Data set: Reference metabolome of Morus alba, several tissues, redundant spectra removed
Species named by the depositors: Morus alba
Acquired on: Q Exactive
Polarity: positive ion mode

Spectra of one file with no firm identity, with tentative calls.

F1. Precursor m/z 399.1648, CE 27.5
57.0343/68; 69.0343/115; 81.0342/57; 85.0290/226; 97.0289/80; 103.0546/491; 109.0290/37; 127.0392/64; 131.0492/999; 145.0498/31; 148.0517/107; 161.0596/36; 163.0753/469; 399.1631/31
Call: Tentatively COc1cc(C=CCO)ccc1OC(CO)COC1OC(CO)C(O)C(O)C1O or a related isomer (C19H28O10, [M+H-H2O]+). Confidence 0.50.
Peaks: 399.1631 precursor | 163.0753 C10H11O2+ | 148.0517 C9H8O2+• | 131.0492 C9H7O+ | 127.0392 C6H7O3+ | 103.0546 C8H7+ | 97.0289 C5H5O2+ | 85.0290 C4H5O2+ | 81.0342 C5H5O+ | 69.0343 C4H5O+ | 57.0343 C3H5O+
Candidates for C19H28O10 [M+H-H2O]+, with the chance of each: COc1cc(C=CCO)ccc1OC(CO)COC1OC(CO)C(O)C(O)C1O (14%) | COc1cc(C=CCOC(CO)COC2OC(CO)C(O)C(O)C2O)ccc1O (4%) | not listed (82%)

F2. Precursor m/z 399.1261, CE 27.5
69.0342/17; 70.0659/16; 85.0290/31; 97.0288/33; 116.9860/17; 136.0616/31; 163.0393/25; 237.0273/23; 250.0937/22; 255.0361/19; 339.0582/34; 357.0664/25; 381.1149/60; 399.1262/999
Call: Small ions: 136.0616 C5H6N5+, 97.0288 C5H5O2+, 85.0290 C4H5O2+. Often a marker: 136.0616 (protonated adenine); isomers are possible. Candidate ion formulas, none certain: C14H19N6O8+ (61% of fragment height). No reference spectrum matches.

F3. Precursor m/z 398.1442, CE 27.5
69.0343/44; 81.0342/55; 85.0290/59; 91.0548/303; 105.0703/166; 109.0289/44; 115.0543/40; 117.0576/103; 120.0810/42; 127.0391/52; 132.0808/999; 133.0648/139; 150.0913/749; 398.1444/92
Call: Candidate ion formulas, none certain: C18H24NO9+ (82% of fragment height). If right, neutral C18H23NO9, [M+H]+. Under C18H24NO9+: fragments: 150.0913 C9H12NO+, 133.0648 C9H9O+, 132.0808 C9H10N+, 127.0391 C6H7O3+, 120.0810 C8H10N+, 115.0543 C9H7+, 109.0289 C6H5O2+, 105.0703 C8H9+, 91.0548 C7H7+, 85.0290 C4H5O2+, 81.0342 C5H5O+, 69.0343 C4H5O+. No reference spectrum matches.

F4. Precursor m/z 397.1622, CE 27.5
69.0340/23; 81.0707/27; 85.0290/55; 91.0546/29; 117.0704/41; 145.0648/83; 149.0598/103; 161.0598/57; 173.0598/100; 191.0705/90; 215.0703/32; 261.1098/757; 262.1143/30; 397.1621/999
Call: Ion formula probably C21H26NaO6+. Confidence 0.78.
Peaks: 397.1621 precursor | 261.1098 C13H18NaO4+ | 215.0703 C13H11O3+ | 191.0705 C11H11O3+ | 173.0598 C11H9O2+ | 161.0598 C10H9O2+ | 149.0598 C9H9O2+ | 145.0648 C10H9O+ | 117.0704 C9H9+ | 85.0290 C4H5O2+

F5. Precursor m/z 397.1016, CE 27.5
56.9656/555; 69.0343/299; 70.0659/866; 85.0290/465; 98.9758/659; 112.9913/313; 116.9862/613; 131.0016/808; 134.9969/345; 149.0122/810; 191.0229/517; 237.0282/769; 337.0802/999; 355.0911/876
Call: Likely calcium adduct ion: CaC13H25O11+. Confidence 0.87.

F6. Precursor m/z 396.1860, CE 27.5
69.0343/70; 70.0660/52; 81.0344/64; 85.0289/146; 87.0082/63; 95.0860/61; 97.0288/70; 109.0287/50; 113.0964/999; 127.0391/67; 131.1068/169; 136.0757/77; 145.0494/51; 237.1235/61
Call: Ion formula probably C16H30NO10+. Confidence 0.51.
Peaks: 145.0494 C6H9O4+ | 136.0757 C8H10NO+ | 131.1068 C7H15O2+ | 127.0391 C6H7O3+ | 113.0964 C7H13O+ | 109.0287 C6H5O2+ | 97.0288 C5H5O2+ | 95.0860 C7H11+ | 87.0082 C3H3O3+ | 85.0289 C4H5O2+ | 81.0344 C5H5O+ | 70.0660 C4H8N+ | 69.0343 C4H5O+

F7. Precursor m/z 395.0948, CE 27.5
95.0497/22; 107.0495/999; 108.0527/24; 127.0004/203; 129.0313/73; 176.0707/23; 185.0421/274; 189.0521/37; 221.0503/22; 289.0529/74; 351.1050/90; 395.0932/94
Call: Ion formula probably C16H20NaO10+. Confidence 0.60.
Peaks: 395.0932 precursor | 351.1050 C15H20NaO8+ | 289.0529 C9H14NaO9+ | 185.0421 C6H10NaO5+ | 129.0313 C7H6NaO+ | 127.0004 C3H4NaO4+ | 107.0495 C7H7O+

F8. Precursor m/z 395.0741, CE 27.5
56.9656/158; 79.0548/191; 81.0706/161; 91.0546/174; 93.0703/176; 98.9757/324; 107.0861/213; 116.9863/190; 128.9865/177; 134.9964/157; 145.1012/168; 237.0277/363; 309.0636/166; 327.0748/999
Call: Small ions: 145.1012 C11H13+, 107.0861 C8H11+, 93.0703 C7H9+, 91.0546 C7H7+, 79.0548 C6H7+. Often a marker: 91.0546 (benzyl or tropylium); isomers are possible. No confident formula. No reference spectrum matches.

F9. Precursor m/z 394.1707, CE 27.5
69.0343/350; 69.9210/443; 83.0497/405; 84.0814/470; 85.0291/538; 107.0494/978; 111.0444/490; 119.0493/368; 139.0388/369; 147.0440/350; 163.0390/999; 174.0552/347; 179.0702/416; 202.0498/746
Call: Ion formula probably C16H28NO10+. Confidence 0.84.
Peaks: 202.0498 C11H8NO3+ | 179.0702 C10H11O3+ | 174.0552 C10H8NO2+ | 163.0390 C9H7O3+ | 147.0440 C9H7O2+ | 139.0388 C7H7O3+ | 119.0493 C8H7O+ | 111.0444 C6H7O2+ | 107.0494 C7H7O+ | 85.0291 C4H5O2+ | 83.0497 C5H7O+ | 69.0343 C4H5O+

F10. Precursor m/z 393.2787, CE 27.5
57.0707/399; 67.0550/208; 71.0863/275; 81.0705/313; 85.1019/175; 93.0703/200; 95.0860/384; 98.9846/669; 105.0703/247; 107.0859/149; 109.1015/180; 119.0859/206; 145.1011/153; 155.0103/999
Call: Small ions: 145.1011 C11H13+, 119.0859 C9H11+, 109.1015 C8H13+, 107.0859 C8H11+, 105.0703 C8H9+, 95.0860 C7H11+, 93.0703 C7H9+, 81.0705 C6H9+. No confident formula. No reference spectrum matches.

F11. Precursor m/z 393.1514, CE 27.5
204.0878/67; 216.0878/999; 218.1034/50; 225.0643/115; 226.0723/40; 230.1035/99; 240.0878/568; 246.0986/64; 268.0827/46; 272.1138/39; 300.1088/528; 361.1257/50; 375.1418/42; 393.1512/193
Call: Tentatively COC(=O)NC(C(=O)OC)C(O)Cc1c(C)nc2n(C)c3nc[nH]c3c(=O)n12 (C16H20N6O6, [M+H]+). Confidence 0.66.
Peaks: 393.1512 precursor | 375.1418 C16H19N6O5+ | 361.1257 C15H17N6O5+ | 300.1088 C14H14N5O3+
Candidates for C16H20N6O6 [M+H]+, with the chance of each: COC(=O)NC(C(=O)OC)C(O)Cc1c(C)nc2n(C)c3nc[nH]c3c(=O)n12 (66%) | COC(=O)NC(CC(O)c1c(C)nc2n(C)c3nc[nH]c3c(=O)n12)C(=O)OC (in silico) (3%) | not listed (31%)

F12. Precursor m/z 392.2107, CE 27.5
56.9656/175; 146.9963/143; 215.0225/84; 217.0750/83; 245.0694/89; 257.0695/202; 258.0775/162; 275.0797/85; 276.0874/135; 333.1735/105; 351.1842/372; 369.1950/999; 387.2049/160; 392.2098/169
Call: Likely calcium adduct ion: CaC17H37N2O3Cl+. Confidence 0.60.

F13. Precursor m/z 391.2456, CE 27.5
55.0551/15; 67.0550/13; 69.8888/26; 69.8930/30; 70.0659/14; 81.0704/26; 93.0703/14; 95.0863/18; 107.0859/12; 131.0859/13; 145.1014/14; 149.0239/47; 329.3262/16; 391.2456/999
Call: Small ions: 145.1014 C11H13+, 131.0859 C10H11+, 107.0859 C8H11+, 93.0703 C7H9+, 81.0704 C6H9+. No confident formula. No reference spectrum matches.

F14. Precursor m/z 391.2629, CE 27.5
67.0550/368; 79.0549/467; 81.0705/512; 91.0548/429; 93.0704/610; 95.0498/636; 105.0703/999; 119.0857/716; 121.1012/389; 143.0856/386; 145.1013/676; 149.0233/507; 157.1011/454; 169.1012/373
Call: Ion formula probably C27H35O2+. Confidence 0.81.
Peaks: 169.1012 C13H13+ | 157.1011 C12H13+ | 145.1013 C11H13+ | 143.0856 C11H11+ | 121.1012 C9H13+ | 119.0857 C9H11+ | 105.0703 C8H9+ | 95.0498 C6H7O+ | 93.0704 C7H9+ | 91.0548 C7H7+ | 81.0705 C6H9+ | 79.0549 C6H7+ | 67.0550 C5H7+

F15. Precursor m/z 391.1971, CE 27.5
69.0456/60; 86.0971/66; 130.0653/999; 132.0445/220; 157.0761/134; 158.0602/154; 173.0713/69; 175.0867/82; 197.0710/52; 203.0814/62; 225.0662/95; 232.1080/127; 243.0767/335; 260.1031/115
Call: Ion formula probably C19H27N4O5+. Confidence 0.70.
Peaks: 260.1031 C13H14N3O3+ | 243.0767 C13H11N2O3+ | 232.1080 C12H14N3O2+ | 203.0814 C11H11N2O2+ | 197.0710 C12H9N2O+ | 175.0867 C10H11N2O+ | 173.0713 C10H9N2O+ | 158.0602 C10H8NO+ | 157.0761 C10H9N2+ | 132.0445 C8H6NO+ | 130.0653 C9H8N+ | 86.0971 C5H12N+ | 69.0456 C3H5N2+

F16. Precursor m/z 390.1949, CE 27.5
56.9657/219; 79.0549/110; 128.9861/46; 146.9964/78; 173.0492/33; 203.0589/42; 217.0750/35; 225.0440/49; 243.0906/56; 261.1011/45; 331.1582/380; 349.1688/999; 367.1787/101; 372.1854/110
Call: Losses from the precursor: H2O to 372.1854. No confident formula. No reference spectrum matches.

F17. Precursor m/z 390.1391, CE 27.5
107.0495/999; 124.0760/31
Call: Ion formula probably C16H24NO10+. Confidence 0.89.
Peaks: 107.0495 C7H7O+

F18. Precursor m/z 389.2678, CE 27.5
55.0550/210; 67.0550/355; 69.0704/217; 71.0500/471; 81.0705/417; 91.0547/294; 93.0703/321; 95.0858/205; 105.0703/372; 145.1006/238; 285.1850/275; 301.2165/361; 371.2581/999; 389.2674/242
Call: Ion formula probably C24H37O4+. Confidence 0.82.
Peaks: 389.2674 precursor | 371.2581 C24H35O3+ | 301.2165 C20H29O2+ | 285.1850 C19H25O2+ | 145.1006 C11H13+ | 105.0703 C8H9+ | 95.0858 C7H11+ | 93.0703 C7H9+ | 91.0547 C7H7+ | 81.0705 C6H9+ | 71.0500 C4H7O+ | 69.0704 C5H9+ | 67.0550 C5H7+ | 55.0550 C4H7+

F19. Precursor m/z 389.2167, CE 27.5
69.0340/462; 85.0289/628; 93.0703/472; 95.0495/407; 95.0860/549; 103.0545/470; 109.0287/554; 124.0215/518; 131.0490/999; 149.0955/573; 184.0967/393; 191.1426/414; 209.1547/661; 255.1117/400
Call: Losses from the precursor: C6H12O6 to 209.1547. Small ions: 131.0490 C9H7O+, 109.0287 C6H5O2+, 103.0545 C8H7+, 95.0860 C7H11+, 95.0495 C6H7O+, 93.0703 C7H9+, 85.0289 C4H5O2+, 69.0340 C4H5O+. No confident formula. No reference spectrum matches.

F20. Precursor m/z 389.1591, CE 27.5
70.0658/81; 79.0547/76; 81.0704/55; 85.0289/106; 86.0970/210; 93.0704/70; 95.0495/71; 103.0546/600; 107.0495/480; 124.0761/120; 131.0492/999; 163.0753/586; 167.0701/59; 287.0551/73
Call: Small ions: 124.0761 C7H10NO+, 107.0495 C7H7O+, 103.0546 C8H7+, 95.0495 C6H7O+, 93.0704 C7H9+, 86.0970 C5H12N+, 85.0289 C4H5O2+, 81.0704 C6H9+, 79.0547 C6H7+. Often a marker: 86.0970 (leucine or isoleucine immonium); isomers are possible. No confident formula. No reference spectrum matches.

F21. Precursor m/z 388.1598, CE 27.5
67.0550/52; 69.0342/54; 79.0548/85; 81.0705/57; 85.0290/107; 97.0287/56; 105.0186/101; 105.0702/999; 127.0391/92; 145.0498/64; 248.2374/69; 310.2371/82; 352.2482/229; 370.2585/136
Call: C17H26NO9+; most likely C17H22O9 as [M+NH4]+. No structure assigned. Confidence 0.80.
Peaks: 145.0498 C6H9O4+ | 127.0391 C6H7O3+ | 105.0702 C8H9+ | 105.0186 C3H5O4+ | 97.0287 C5H5O2+ | 85.0290 C4H5O2+ | 81.0705 C6H9+ | 79.0548 C6H7+ | 69.0342 C4H5O+ | 67.0550 C5H7+

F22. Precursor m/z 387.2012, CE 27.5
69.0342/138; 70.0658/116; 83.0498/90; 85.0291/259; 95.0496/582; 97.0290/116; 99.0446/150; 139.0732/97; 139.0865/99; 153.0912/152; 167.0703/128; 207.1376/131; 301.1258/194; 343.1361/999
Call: Losses from the precursor: C6H12O6 to 207.1376. Small ions: 153.0912 C9H13O2+, 139.0865 C7H11N2O+, 99.0446 C5H7O2+, 97.0290 C5H5O2+, 95.0496 C6H7O+. No confident formula. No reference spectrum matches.

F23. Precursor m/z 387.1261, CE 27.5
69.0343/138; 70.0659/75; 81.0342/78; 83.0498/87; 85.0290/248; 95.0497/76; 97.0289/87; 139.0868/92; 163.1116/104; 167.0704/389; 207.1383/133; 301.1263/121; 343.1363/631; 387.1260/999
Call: Losses from the precursor: CO2 to 343.1363, C3H2O3 to 301.1263. Small ions: 163.1116 C11H15O+, 139.0868 C7H11N2O+, 97.0289 C5H5O2+, 95.0497 C6H7O+, 85.0290 C4H5O2+, 83.0498 C5H7O+. No confident formula. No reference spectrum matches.

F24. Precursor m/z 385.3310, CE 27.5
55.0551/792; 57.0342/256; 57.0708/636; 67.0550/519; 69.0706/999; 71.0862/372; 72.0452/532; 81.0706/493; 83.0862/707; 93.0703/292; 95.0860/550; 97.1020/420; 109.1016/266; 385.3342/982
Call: Small ions: 109.1016 C8H13+, 95.0860 C7H11+, 93.0703 C7H9+. No confident formula. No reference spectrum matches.

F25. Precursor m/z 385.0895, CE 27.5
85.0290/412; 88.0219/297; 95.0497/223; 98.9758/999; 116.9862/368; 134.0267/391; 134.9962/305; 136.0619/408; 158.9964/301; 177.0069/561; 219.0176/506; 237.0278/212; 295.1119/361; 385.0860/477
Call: Small ions: 136.0619 C5H6N5+, 95.0497 C6H7O+, 85.0290 C4H5O2+. Often a marker: 136.0619 (protonated adenine); isomers are possible. No confident formula. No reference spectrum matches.

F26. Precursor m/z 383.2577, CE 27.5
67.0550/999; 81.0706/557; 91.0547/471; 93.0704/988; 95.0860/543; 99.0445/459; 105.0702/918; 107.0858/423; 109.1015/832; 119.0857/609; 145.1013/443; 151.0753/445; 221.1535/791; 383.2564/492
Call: C25H35O3+; most likely C25H34O3 as [M+H]+. No structure assigned. Confidence 0.73.
Peaks: 383.2564 precursor | 221.1535 C14H21O2+ | 151.0753 C9H11O2+ | 145.1013 C11H13+ | 119.0857 C9H11+ | 109.1015 C8H13+ | 107.0858 C8H11+ | 105.0702 C8H9+ | 99.0445 C5H7O2+ | 95.0860 C7H11+ | 93.0704 C7H9+ | 91.0547 C7H7+ | 81.0706 C6H9+ | 67.0550 C5H7+
Candidates for C25H34O3 [M+H]+, with the chance of each: 5,6-epoxy-3-hydroxy-5,6-dihydro-12'-apo-beta-caroten-12'-al, CC(C=O)=CC=CC=C(C)C=CC=C(C)C=CC12OC1(C)CC(O)CC2(C)C (25%) | CC(C=O)=CC=CC=C(C)C=CC=C(C)C=C=C1C(C)(C)CC(O)CC1(C)O (4%) | CC(C=CC=C(C)C=CC1=C(C)C(=O)C(O)CC1(C)C)=CC=CC=C(C)CO (in silico) (3%) | not listed (68%)

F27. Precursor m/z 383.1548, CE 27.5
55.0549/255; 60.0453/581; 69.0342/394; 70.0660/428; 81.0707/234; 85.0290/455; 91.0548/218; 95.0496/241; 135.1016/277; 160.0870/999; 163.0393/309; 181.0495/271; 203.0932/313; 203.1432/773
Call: Small ions: 160.0870 C9H10N3+, 135.1016 C6H15O3+, 95.0496 C6H7O+, 91.0548 C7H7+, 85.0290 C4H5O2+. Often a marker: 91.0548 (benzyl or tropylium); isomers are possible. No confident formula. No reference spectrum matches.

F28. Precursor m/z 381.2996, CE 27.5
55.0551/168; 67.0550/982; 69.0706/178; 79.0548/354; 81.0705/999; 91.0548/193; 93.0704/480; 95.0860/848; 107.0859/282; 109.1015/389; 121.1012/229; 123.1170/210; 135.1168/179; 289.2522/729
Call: C23H41O4+; most likely C23H40O4 as [M+H]+. No structure assigned. Likely class: Glycerolipids. Confidence 0.97.
Peaks: 289.2522 C20H33O+ | 135.1168 C10H15+ | 123.1170 C9H15+ | 121.1012 C9H13+ | 109.1015 C8H13+ | 107.0859 C8H11+ | 95.0860 C7H11+ | 93.0704 C7H9+ | 91.0548 C7H7+ | 81.0705 C6H9+ | 79.0548 C6H7+ | 69.0706 C5H9+ | 67.0550 C5H7+ | 55.0551 C4H7+

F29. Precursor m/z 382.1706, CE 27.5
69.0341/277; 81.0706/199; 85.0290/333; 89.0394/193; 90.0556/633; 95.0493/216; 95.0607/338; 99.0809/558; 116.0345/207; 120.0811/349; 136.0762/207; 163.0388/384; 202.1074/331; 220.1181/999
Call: Ion formula probably C15H28NO10+. Confidence 0.83.
Peaks: 220.1181 C9H18NO5+ | 202.1074 C9H16NO4+ | 163.0388 C9H7O3+ | 136.0762 C8H10NO+ | 120.0811 C8H10N+ | 116.0345 C4H6NO3+ | 99.0809 C6H11O+ | 95.0493 C6H7O+ | 90.0556 C3H8NO2+ | 89.0394 C7H5+ | 85.0290 C4H5O2+ | 81.0706 C6H9+ | 69.0341 C4H5O+
